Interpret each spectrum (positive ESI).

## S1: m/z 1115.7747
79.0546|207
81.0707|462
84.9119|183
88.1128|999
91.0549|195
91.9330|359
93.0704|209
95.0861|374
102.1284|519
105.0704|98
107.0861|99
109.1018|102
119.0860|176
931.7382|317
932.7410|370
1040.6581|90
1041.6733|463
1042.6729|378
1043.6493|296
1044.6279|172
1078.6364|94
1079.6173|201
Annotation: Fragments with one fitting formula: 119.0860 C9H11+, 109.1018 C8H13+, 107.0861 C8H11+, 105.0704 C8H9+, 102.1284 C6H16N+, 95.0861 C7H11+, 93.0704 C7H9+, 91.0549 C7H7+, 88.1128 C5H14N+, 81.0707 C6H9+, 79.0546 C6H7+. Commonly read as 91.0549 (benzyl or tropylium), though other structures fit. No confident formula. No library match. Eluted at 898 s.

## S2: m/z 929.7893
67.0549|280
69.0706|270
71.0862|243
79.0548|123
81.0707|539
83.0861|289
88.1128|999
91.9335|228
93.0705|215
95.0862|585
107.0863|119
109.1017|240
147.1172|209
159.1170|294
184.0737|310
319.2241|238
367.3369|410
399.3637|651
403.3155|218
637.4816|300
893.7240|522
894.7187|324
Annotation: Fragments with one fitting formula: 147.1172 C11H15+, 109.1017 C8H13+, 107.0863 C8H11+, 95.0862 C7H11+, 93.0705 C7H9+, 88.1128 C5H14N+, 83.0861 C6H11+, 81.0707 C6H9+, 79.0548 C6H7+, 71.0862 C5H11+, 69.0706 C5H9+, 67.0549 C5H7+. No confident formula. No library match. Eluted at 898 s.

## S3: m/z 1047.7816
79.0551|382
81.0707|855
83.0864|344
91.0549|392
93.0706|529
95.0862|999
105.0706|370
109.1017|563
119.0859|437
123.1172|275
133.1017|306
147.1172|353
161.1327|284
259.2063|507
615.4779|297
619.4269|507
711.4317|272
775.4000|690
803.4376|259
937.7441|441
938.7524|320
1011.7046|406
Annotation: Fragments with one fitting formula: 147.1172 C11H15+, 133.1017 C10H13+, 123.1172 C9H15+, 119.0859 C9H11+, 109.1017 C8H13+, 105.0706 C8H9+, 95.0862 C7H11+, 93.0706 C7H9+, 91.0549 C7H7+, 83.0864 C6H11+, 81.0707 C6H9+, 79.0551 C6H7+. Commonly read as 91.0549 (benzyl or tropylium), though other structures fit. No confident formula. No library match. Eluted at 898 s.

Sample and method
Organism: Homo sapiens
Acquired on: Q-Exactive
Preparation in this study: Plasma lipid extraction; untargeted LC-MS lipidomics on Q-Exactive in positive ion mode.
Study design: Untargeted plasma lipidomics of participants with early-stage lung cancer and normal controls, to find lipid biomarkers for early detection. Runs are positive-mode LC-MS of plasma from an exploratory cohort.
Clinical group: normal control
Method: positive mode LC-MS, Q-Exactive
Material: plasma
Dataset: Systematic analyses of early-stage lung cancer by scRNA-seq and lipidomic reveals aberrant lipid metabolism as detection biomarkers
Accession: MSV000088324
